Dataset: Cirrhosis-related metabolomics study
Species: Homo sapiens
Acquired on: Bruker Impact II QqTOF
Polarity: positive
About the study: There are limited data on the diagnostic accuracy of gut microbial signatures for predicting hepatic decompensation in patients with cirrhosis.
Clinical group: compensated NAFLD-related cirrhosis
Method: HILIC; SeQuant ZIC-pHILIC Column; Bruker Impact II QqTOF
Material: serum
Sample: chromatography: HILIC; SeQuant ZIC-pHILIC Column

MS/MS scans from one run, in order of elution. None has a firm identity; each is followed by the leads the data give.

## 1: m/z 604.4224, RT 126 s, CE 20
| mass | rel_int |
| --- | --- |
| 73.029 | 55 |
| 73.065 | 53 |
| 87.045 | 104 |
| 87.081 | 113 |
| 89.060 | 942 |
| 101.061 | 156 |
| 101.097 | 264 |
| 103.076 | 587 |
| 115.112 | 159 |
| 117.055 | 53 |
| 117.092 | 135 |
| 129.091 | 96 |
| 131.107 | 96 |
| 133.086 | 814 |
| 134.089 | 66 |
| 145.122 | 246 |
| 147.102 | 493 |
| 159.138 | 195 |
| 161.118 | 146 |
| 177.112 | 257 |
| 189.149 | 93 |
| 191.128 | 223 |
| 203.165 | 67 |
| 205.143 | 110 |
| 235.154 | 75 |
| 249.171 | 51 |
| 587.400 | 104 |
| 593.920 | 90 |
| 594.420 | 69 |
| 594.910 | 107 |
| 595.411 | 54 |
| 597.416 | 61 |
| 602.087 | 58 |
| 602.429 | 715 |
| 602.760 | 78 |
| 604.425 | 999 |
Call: Likely formula C28H58O12 ([M+NH4]+, ion C28H62NO12+). Likely class: Organooxygen compounds. A better scan would help confirm this. (p = 0.86).
Peaks:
604.425 C28H62NO12+ precursor
587.400 C28H59O12+
249.171 C12H25O5+
235.154 C11H23O5+
205.143 C10H21O4+
203.165 C11H23O3+
191.128 C9H19O4+
189.149 C10H21O3+
177.112 C8H17O4+
161.118 C8H17O3+
159.138 C9H19O2+
147.102 C7H15O3+
145.122 C8H17O2+
133.086 C6H13O3+
131.107 C7H15O2+
129.091 C7H13O2+
117.092 C6H13O2+
117.055 C5H9O3+
115.112 C7H15O+
103.076 C5H11O2+
101.097 C6H13O+
101.061 C5H9O2+
89.060 C4H9O2+
87.081 C5H11O+
87.045 C4H7O2+
73.065 C4H9O+
73.029 C3H5O2+

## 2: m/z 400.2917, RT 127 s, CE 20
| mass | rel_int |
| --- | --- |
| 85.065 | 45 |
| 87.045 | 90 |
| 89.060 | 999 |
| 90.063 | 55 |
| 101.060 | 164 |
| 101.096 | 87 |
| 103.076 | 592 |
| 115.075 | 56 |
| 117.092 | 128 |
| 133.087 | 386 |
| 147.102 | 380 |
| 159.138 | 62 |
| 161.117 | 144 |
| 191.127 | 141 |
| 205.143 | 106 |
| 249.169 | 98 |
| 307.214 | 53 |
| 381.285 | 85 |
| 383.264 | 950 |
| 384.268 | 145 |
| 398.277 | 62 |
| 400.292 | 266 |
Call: Likely formula C18H38O8 ([M+NH4]+, ion C18H42NO8+). Likely class: Organooxygen compounds. (p = 0.84).
Peaks:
400.292 C18H42NO8+ precursor
383.264 C18H39O8+
307.214 C15H31O6+
205.143 C10H21O4+
191.127 C9H19O4+
161.117 C8H17O3+
159.138 C9H19O2+
147.102 C7H15O3+
133.087 C6H13O3+
117.092 C6H13O2+
115.075 C6H11O2+
103.076 C5H11O2+
101.096 C6H13O+
101.060 C5H9O2+
89.060 C4H9O2+
87.045 C4H7O2+
85.065 C5H9O+

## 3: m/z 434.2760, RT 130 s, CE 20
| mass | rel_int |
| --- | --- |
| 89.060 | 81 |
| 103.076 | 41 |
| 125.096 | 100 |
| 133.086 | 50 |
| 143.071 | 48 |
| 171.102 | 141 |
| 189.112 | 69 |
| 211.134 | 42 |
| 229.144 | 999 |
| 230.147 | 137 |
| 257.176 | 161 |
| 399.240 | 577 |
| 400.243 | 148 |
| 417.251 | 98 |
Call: Likely formula C21H36O8 ([M+NH4]+, ion C21H40NO8+). Likely class: Fatty Acyls. (p = 0.99).
Possible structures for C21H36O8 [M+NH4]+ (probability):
9-[2-(8-carboxyoctanoyloxy)propoxy]-9-oxononanoic acid, CC(COC(=O)CCCCCCCC(=O)O)OC(=O)CCCCCCCC(=O)O: 0.07
CC(C)(COC(=O)CCCCCCCC(=O)O)COC(=O)CCCCCC(=O)O (in silico): 0.05
something else: 0.88
Peaks:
417.251 C21H37O8+
399.240 C21H35O7+
257.176 C14H25O4+
229.144 C12H21O4+
211.134 C12H19O3+
189.112 C9H17O4+
171.102 C9H15O3+
143.071 C7H11O3+
133.086 C6H13O3+
125.096 C8H13O+
103.076 C5H11O2+
89.060 C4H9O2+

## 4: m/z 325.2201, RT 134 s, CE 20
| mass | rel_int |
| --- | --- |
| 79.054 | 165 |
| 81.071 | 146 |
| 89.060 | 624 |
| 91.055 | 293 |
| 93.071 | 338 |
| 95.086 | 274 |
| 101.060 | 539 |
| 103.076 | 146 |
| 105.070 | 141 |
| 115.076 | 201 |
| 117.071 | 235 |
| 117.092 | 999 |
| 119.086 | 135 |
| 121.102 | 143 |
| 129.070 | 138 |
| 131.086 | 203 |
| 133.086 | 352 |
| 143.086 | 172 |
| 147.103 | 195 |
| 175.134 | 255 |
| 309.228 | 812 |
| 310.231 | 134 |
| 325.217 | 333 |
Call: Likely formula C15H32O7 ([M+H]+, ion C15H33O7+). Likely class: Organooxygen compounds. Another ion of the same compound would help confirm this. (p = 0.82).
Peaks:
175.134 C9H19O3+
147.103 C7H15O3+
143.086 C11H11+
133.086 C6H13O3+
131.086 C10H11+
129.070 C10H9+
121.102 C9H13+
119.086 C9H11+
117.092 C6H13O2+
117.071 C9H9+
115.076 C6H11O2+
105.070 C8H9+
103.076 C5H11O2+
101.060 C5H9O2+
95.086 C7H11+
93.071 C7H9+
91.055 C7H7+
89.060 C4H9O2+
81.071 C6H9+
79.054 C6H7+

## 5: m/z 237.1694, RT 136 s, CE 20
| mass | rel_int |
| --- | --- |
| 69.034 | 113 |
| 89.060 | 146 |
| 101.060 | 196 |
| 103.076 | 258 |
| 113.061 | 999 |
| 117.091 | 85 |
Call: Ion formula probably C11H25O5+. (p = 0.53).
Peaks:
117.091 C6H13O2+
113.061 C6H9O2+
103.076 C5H11O2+
101.060 C5H9O2+
89.060 C4H9O2+
69.034 C4H5O+

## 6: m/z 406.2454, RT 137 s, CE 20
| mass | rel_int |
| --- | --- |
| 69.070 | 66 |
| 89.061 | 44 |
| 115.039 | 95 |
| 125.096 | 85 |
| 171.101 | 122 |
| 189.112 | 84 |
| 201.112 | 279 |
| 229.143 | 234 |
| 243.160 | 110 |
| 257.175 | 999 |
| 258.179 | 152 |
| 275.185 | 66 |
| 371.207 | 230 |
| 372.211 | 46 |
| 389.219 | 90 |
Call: Ion formula probably C19H36NO8+. (p = 0.59).
Possible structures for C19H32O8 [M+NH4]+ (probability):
CC(C)(COC(=O)CCCCCCCC(=O)O)COC(=O)CCCC(=O)O (in silico): 0.20
something else: 0.80
Peaks:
389.219 C19H33O8+
371.207 C19H31O7+
275.185 C14H27O5+
257.175 C14H25O4+
243.160 C13H23O4+
229.143 C12H21O4+
201.112 C10H17O4+
189.112 C9H17O4+
171.101 C9H15O3+
125.096 C8H13O+
115.039 C5H7O3+
89.061 C4H9O2+
69.070 C5H9+

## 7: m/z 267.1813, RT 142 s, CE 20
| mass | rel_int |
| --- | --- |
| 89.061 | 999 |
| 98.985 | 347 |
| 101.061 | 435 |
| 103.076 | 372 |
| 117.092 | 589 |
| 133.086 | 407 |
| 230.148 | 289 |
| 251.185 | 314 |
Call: Likely formula C12H26O6 ([M+H]+, ion C12H27O6+). (p = 0.76).
Peaks:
133.086 C6H13O3+
117.092 C6H13O2+
103.076 C5H11O2+
101.061 C5H9O2+
89.061 C4H9O2+

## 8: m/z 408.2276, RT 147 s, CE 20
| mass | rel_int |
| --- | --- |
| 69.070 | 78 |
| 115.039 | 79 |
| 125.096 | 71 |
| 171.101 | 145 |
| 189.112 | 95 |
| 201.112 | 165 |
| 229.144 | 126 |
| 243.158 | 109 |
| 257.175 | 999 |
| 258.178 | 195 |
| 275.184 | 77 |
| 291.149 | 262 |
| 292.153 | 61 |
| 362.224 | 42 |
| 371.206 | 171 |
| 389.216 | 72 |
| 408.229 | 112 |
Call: Fragments with one fitting formula: 69.070 C5H9+. Tentative formulas, best first: C22H35NO4P+ 0.11.

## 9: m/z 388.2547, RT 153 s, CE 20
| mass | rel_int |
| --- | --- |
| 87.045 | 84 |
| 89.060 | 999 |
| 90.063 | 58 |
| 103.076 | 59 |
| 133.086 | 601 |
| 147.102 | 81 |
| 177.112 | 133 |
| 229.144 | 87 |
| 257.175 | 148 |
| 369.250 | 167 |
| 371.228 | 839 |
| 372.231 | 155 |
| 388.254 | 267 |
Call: [M+NH4]+ of C16H34O9, probably Octaethylene glycol, OCCOCCOCCOCCOCCOCCOCCOCCO. Likely class: Organooxygen compounds. (p = 0.89).
Possible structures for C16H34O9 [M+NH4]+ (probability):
Octaethylene glycol, OCCOCCOCCOCCOCCOCCOCCOCCO: 0.89
something else: 0.11
Peaks:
388.254 C16H38NO9+ precursor
371.228 C16H35O9+
257.175 C14H25O4+
177.112 C8H17O4+ from *CCOCCOCCOCCO
147.102 C7H15O3+
133.086 C6H13O3+ from *CCOCCOCCO
103.076 C5H11O2+
89.060 C4H9O2+ from *CCOCCO
87.045 C4H7O2+

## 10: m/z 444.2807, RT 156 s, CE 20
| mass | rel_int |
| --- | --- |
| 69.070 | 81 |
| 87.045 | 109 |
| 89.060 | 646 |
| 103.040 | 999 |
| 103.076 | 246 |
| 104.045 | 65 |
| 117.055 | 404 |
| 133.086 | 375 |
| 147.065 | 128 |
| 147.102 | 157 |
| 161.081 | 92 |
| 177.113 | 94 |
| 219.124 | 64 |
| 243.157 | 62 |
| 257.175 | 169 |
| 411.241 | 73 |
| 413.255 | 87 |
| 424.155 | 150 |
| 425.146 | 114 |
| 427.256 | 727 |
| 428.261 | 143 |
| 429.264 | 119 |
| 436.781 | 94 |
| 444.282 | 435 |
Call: Precursor loses NH3 to 427.256. Fragments with one fitting formula: 89.060 C4H9O2+, 87.045 C4H7O2+, 69.070 C5H9+. Often a marker: 89.060 (polyethylene glycol unit); isomers are possible.

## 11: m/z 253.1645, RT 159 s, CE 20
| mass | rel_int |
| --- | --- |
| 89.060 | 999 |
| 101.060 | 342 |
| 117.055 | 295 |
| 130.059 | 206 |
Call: Ion formula probably C11H25O6+. (p = 0.80).
Possible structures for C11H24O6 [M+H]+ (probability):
1,2,4,5,6-pentamethoxyhexan-3-ol, COCC(OC)C(O)C(OC)C(COC)OC: 0.15
1,3,4,5,6-pentamethoxyhexan-2-ol, COCC(O)C(OC)C(OC)C(COC)OC: 0.04
something else: 0.81
Peaks:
117.055 C5H9O3+
101.060 C5H9O2+
89.060 C4H9O2+

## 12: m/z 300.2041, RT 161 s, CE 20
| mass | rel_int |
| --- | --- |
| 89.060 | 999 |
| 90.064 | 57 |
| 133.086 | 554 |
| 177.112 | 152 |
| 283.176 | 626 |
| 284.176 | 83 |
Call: Fragments with one fitting formula: 89.060 C4H9O2+. Often a marker: 89.060 (polyethylene glycol unit); isomers are possible. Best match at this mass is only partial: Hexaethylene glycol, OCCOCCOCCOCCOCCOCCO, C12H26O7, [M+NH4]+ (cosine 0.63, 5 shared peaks).

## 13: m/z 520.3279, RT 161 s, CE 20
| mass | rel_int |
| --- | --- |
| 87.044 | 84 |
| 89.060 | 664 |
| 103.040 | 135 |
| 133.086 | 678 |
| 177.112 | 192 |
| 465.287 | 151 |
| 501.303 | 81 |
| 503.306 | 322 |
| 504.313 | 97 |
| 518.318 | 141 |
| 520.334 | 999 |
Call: [M+NH4]+ of C22H46O12, probably undecaethylene glycol, OCCOCCOCCOCCOCCOCCOCCOCCOCCOCCOCCO. Likely class: Organooxygen compounds. A better scan would help confirm this. (p = 0.90).
Possible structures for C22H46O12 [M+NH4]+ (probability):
undecaethylene glycol, OCCOCCOCCOCCOCCOCCOCCOCCOCCOCCOCCO: 0.90
something else: 0.10
Peaks:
520.334 C22H50NO12+ precursor
503.306 C22H47O12+
177.112 C8H17O4+ from *CCOCCOCCOCCO
133.086 C6H13O3+ from *CCOCCOCCO
103.040 C4H7O3+
89.060 C4H9O2+ from *CCOCCO
87.044 C4H7O2+

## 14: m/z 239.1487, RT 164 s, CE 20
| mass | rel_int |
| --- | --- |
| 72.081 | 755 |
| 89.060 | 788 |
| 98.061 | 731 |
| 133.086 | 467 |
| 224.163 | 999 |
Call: Ion formula probably C10H23O6+. A better scan would help confirm this. Some main peaks are unassigned, so the spectrum may be mixed.

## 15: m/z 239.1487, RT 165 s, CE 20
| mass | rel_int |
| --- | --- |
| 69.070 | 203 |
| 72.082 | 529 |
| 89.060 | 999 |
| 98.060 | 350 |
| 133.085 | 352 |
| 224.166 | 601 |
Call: Likely formula C10H22O6 ([M+H]+, ion C10H23O6+). A better scan would help confirm this. (p = 0.78).
Possible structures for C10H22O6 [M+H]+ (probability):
pentaethylene glycol, OCCOCCOCCOCCOCCO: 0.36
something else: 0.64
Peaks:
133.085 C6H13O3+
89.060 C4H9O2+
69.070 C5H9+

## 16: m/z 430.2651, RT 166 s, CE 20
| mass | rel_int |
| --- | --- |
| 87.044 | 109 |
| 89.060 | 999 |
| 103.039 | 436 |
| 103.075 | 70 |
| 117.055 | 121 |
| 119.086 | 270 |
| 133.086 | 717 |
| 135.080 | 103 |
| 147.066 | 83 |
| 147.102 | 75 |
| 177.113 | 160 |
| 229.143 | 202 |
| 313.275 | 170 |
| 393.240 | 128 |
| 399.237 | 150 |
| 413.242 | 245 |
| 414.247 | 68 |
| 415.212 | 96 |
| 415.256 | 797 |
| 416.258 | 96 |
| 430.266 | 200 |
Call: Ion formula probably C18H40NO10+. This spectrum alone may not be enough to confirm it. (p = 0.56).
Peaks:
430.266 C18H40NO10+ precursor
413.242 C18H37O10+
229.143 C12H21O4+
177.113 C8H17O4+
147.102 C7H15O3+
147.066 C6H11O4+
135.080 C9H11O+
133.086 C6H13O3+
119.086 C9H11+
117.055 C5H9O3+
103.075 C5H11O2+
103.039 C4H7O3+
89.060 C4H9O2+
87.044 C4H7O2+
